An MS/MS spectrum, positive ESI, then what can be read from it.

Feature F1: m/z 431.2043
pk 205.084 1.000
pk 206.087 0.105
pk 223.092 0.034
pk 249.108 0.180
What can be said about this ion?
Not annotated. Retention time: 1.9 min.

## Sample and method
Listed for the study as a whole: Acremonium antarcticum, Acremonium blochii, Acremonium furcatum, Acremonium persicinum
Mass spectrometer: impact HD
Preparation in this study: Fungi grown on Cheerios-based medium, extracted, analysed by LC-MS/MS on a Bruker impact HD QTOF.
Study design: Fungal isolates from a culture collection were grown on a Cheerios-based medium and profiled by LC-MS/MS for molecular networking. The runs include many fungal isolates, medium-only Cheerios controls, blanks and pooled QC.
Medium: Cheerios-based medium
Method: LC-MS/MS, Bruker impact HD
Study: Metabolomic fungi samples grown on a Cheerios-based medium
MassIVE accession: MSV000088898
